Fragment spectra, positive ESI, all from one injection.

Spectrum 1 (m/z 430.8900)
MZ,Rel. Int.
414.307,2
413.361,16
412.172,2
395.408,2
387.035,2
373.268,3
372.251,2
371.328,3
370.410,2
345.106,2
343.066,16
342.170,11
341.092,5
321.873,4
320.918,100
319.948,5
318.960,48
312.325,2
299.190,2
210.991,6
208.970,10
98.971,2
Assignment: Likely inorganic or metal-containing ion. This scan alone may not settle the call. It comes off at 89.0 min.

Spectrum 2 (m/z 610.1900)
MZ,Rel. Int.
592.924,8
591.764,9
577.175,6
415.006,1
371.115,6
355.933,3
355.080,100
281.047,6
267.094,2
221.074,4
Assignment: Likely siloxane background ion. This scan alone may not settle the call. It comes off at 89.1 min.

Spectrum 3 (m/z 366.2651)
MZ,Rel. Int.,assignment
350.052,6,
349.299,42,
348.253,100,C21H34NO3+ (loss of H2O)
330.362,5,
324.147,4,
309.191,4,
308.218,6,
307.269,7,
306.186,21,
303.176,11,
281.306,9,
280.350,7,
279.188,4,
267.138,5,
266.273,5,
239.226,14,
224.111,4,
203.084,6,
189.231,4,
181.142,6,
180.130,4,
152.011,5,
Assignment: Ion formula probably C21H36NO4+. It comes off at 89.1 min.

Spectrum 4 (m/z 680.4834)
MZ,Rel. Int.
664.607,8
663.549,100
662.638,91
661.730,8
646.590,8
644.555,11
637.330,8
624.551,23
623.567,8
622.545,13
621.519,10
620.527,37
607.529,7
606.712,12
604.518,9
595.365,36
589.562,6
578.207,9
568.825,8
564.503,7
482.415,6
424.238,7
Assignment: Ion formula probably C42H67NO4P+. Another ion of the same compound would help confirm this. Some main peaks are unassigned, so the spectrum may be mixed. It comes off at 89.3 min.

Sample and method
Organism: Homo sapiens
MS platform: LTQ Orbitrap Velos
Preparation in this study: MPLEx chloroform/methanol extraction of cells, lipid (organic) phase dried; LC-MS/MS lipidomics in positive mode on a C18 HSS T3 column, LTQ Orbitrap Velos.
Time: 12 h
Treatment: icMERS-CoV infection
Material: primary lung fibroblasts
Method: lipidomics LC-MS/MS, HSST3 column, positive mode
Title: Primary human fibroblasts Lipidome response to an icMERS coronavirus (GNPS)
